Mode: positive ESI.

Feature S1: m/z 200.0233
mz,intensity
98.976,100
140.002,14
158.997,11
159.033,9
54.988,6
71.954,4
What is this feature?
Probably not a sample metabolite as such: calcium adduct ion, CaC6H10NO4+. Observed at 2.4 min.

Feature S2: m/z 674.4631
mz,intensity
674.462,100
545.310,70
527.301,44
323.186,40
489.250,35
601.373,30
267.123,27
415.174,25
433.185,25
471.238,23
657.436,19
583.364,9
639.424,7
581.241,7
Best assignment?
Precursor loses NH3 to 657.436. Likely CC(C)(C)c1cc(CCC(=O)OCC(CO)(CO)COC(=O)CCc2cc(C(C)(C)C)c(O)c(C(C)(C)C)c2)cc(C(C)(C)C)c1O (C39H60O8, [M+NH4]+). Class: Benzene and substituted derivatives. Observed at 2.6 min.
Chance of each structure for C39H60O8 [M+NH4]+: CC(C)(C)c1cc(CCC(=O)OCC(CO)(CO)COC(=O)CCc2cc(C(C)(C)C)c(O)c(C(C)(C)C)c2)cc(C(C)(C)C)c1O 0.71; other 0.29

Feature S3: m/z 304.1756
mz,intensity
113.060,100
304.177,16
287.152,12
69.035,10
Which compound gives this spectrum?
Precursor loses NH3 to 287.152. [M+NH4]+ of C14H22O6; a weak lead is C=C(C)C(=O)OCCOCCOCCOC(=O)C(=C)C or something close to it. Class: Carboxylic acids and derivatives. Observed at 2.5 min.
Chance of each structure for C14H22O6 [M+NH4]+: C=C(C)C(=O)OCCOCCOCCOC(=O)C(=C)C 0.47; other 0.53

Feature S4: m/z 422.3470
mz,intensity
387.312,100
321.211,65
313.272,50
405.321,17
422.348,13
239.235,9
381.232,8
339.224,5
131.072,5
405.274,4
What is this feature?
Precursor loses NH3 to 405.321, H2O + NH3 to 387.312. [M+NH4]+ of C22H44O6; a weak lead is [3-(2,3-dihydroxypropoxy)-2-hydroxypropyl] hexadecanoate, CCCCCCCCCCCCCCCC(=O)OCC(O)COCC(O)CO or something close to it. Class: Glycerolipids. Observed at 2.5 min.
Chance of each structure for C22H44O6 [M+NH4]+: [3-(2,3-dihydroxypropoxy)-2-hydroxypropyl] hexadecanoate, CCCCCCCCCCCCCCCC(=O)OCC(O)COCC(O)CO 0.62; CC(C)CCCCCCCCCCCCC(=O)OCC(O)COCC(O)CO 0.06; [2-(2,3-dihydroxypropoxy)-3-hydroxypropyl] hexadecanoate, CCCCCCCCCCCCCCCC(=O)OCC(CO)OCC(O)CO 0.03; other 0.29

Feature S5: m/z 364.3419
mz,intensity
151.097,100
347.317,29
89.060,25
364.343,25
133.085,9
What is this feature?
Precursor loses NH3 to 347.317. [M+NH4]+ of C20H42O4; probably 2-[2-(2-tetradecoxyethoxy)ethoxy]ethanol, CCCCCCCCCCCCCCOCCOCCOCCO or a near isomer. Class: Organooxygen compounds. Observed at 2.8 min.
Chance of each structure for C20H42O4 [M+NH4]+: 2-[2-(2-tetradecoxyethoxy)ethoxy]ethanol, CCCCCCCCCCCCCCOCCOCCOCCO 0.72; other 0.28

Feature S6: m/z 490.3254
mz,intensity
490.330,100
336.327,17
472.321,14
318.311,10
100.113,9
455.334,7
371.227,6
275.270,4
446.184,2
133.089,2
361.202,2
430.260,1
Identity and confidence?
Low-mass fragments fit 100.113 C6H14N+. Tentative formulas, best first: C27H44N3O5+ (score 0.12, explains 80%). Observed at 2.5 min.

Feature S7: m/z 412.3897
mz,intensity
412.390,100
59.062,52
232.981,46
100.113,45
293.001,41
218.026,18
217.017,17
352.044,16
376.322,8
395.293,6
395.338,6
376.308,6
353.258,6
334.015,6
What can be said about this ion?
Low-mass fragments fit 100.113 C6H14N+. Observed at 2.6 min.

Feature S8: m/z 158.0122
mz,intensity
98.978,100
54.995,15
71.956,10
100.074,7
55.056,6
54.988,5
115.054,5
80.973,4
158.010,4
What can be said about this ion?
Reads as inorganic or metal-containing ion. Observed at 2.5 min.

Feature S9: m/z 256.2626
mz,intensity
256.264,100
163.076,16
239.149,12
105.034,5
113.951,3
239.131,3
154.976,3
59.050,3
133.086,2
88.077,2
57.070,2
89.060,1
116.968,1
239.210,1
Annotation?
Low-mass fragments fit 88.077 C4H10NO+, 59.050 C3H7O+, 57.070 C4H9+. Observed at 2.5 min.

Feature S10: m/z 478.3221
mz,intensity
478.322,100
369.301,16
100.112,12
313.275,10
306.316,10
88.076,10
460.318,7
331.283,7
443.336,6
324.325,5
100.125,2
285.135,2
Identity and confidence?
Low-mass fragments fit 100.112 C6H14N+, 88.076 C4H10NO+. Observed at 2.6 min.

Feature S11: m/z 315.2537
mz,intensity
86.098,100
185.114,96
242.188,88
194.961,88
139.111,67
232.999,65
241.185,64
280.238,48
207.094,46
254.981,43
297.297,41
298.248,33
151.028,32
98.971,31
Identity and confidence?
Low-mass fragments fit 86.098 C5H12N+. Observed at 2.4 min.

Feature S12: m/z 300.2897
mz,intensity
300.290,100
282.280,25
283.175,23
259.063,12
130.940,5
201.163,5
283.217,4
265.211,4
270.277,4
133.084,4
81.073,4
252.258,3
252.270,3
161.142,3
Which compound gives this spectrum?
Precursor loses H2O to 282.280. The ion is C18H38NO2+. Observed at 2.5 min.

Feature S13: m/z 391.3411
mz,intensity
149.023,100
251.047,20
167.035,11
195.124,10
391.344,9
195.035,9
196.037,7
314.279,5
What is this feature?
The ion is C22H47O5+. This scan alone may not settle the call. Observed at 2.7 min.

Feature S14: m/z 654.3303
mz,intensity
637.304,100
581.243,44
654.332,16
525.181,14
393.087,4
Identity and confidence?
Precursor loses NH3 to 637.304. Tentatively CC(C)(C)c1ccc(OP2(=O)OCC3(CO2)COP(=O)(Oc2ccc(C(C)(C)C)cc2C(C)(C)C)OC3)c(C(C)(C)C)c1 (C33H50O8P2, [M+NH4]+). Observed at 2.8 min.
Chance of each structure for C33H50O8P2 [M+NH4]+: CC(C)(C)c1ccc(OP2(=O)OCC3(CO2)COP(=O)(Oc2ccc(C(C)(C)C)cc2C(C)(C)C)OC3)c(C(C)(C)C)c1 0.63; other 0.37

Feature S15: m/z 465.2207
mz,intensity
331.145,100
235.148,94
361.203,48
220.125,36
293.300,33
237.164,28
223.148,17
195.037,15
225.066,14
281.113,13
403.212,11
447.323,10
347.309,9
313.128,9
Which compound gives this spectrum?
Tentative formulas, best first: C21H38O9P+ (score 0.09, explains 77%). Observed at 2.5 min.

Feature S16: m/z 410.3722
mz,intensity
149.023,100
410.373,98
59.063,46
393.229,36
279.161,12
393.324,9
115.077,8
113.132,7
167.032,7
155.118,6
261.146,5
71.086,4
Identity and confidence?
Low-mass fragments fit 115.077 C6H11O2+, 113.132 C8H17+. Observed at 2.4 min.

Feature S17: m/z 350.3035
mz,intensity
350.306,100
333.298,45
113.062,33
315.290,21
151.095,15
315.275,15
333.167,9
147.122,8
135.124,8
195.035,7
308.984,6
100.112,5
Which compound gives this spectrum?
Tentative composition C22H40NO2+. This scan alone may not settle the call. Observed at 2.6 min.

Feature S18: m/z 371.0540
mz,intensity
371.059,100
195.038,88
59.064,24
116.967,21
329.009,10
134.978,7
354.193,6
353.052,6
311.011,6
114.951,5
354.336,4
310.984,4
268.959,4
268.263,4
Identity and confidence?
Reads as metal adduct ion. This scan alone may not settle the call. Observed at 2.5 min.

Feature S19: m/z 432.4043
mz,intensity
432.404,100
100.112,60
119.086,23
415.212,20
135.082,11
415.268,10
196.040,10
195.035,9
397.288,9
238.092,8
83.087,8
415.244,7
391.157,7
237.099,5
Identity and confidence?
Low-mass fragments fit 100.112 C6H14N+, 83.087 C6H11+. Observed at 2.4 min.

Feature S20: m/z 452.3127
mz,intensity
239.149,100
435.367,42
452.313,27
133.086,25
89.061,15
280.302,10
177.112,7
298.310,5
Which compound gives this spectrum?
The ion is C22H47NO6P+. This scan alone may not settle the call. Observed at 2.5 min.

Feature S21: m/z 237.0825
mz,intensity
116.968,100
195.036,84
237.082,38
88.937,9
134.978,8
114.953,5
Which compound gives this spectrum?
Probably not a sample metabolite as such: calcium adduct ion, CaC8H21O3S+. Observed at 2.5 min.

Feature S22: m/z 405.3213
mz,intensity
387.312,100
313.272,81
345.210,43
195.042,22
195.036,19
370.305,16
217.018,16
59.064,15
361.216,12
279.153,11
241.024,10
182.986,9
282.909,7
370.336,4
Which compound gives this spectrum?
Precursor loses H2O to 387.312. [M+H]+ of C22H44O6; a weak lead is [3-(2,3-dihydroxypropoxy)-2-hydroxypropyl] hexadecanoate, CCCCCCCCCCCCCCCC(=O)OCC(O)COCC(O)CO or something close to it. This scan alone may not settle the call. Observed at 2.5 min.
Chance of each structure for C22H44O6 [M+H]+: [3-(2,3-dihydroxypropoxy)-2-hydroxypropyl] hexadecanoate, CCCCCCCCCCCCCCCC(=O)OCC(O)COCC(O)CO 0.11; CC(C)CCCCCCCCCCCCC(=O)OCC(O)COCC(O)CO 0.05; other 0.84

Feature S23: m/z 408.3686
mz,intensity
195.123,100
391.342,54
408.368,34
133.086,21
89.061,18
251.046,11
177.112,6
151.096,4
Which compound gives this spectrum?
Precursor loses NH3 to 391.342. [M+NH4]+ of C22H46O5; a weak lead is 2-[2-[2-(2-tetradecoxyethoxy)ethoxy]ethoxy]ethanol, CCCCCCCCCCCCCCOCCOCCOCCOCCO or something close to it. Class: Organooxygen compounds. Observed at 2.6 min.
Chance of each structure for C22H46O5 [M+NH4]+: 2-[2-[2-(2-tetradecoxyethoxy)ethoxy]ethoxy]ethanol, CCCCCCCCCCCCCCOCCOCCOCCOCCO 0.51; other 0.49

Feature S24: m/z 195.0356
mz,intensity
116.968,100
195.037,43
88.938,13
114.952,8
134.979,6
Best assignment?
Reads as inorganic or metal-containing ion. Observed at 2.5 min.

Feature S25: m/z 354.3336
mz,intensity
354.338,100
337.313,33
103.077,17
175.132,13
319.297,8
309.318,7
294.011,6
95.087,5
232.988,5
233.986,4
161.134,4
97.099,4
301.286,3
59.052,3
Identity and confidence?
Precursor loses H2O + NH3 to 319.297. The ion is C22H44NO2+. This scan alone may not settle the call. Observed at 2.6 min.

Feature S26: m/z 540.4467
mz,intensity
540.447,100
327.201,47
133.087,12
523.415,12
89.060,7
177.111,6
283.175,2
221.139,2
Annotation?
C28H62NO8+; most likely C28H58O8 as [M+NH4]+. No structure assigned. Observed at 2.5 min.
Chance of each structure for C28H58O8 [M+NH4]+: CCCCCCCCCCCCCCOCCOCCOCCOCCOCCOCCOCCO 0.26; CCCCCCCCCCCCC(C)OCCOCCOCCOCCOCCOCCOCCO (in silico) 0.06; other 0.68

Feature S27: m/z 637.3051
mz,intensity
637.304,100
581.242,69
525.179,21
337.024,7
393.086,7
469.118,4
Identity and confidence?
Precursor loses C4H8 to 581.242. Tentative composition C33H51O8P2+. This ion alone may not settle the call. Observed at 2.6 min.

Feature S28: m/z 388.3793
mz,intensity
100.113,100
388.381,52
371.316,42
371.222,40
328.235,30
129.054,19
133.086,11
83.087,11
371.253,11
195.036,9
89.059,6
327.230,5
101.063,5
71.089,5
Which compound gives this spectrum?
Tentative composition C23H50NO3+. Observed at 2.4 min.

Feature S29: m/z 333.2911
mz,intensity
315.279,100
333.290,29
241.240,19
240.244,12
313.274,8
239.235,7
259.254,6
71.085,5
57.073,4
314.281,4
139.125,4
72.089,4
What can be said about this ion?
Low-mass fragments fit 71.085 C5H11+. Tentative formulas, best first: C21H37N2O+ (score 0.63, explains 49%). If right, neutral C21H36N2O, [M+H]+. Observed at 2.8 min.

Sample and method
Species: Mus musculus
Time: 36 weeks of age
Treatment: control diet
Material: sciatic nerve
Method: QTOF positive mode
Genotype: ob/+ heterozygote
Strain: BTBR
Project: Metabolomics Workbench ST000780 - GNPS - High fat diet and sciatic nerves functions
Tags: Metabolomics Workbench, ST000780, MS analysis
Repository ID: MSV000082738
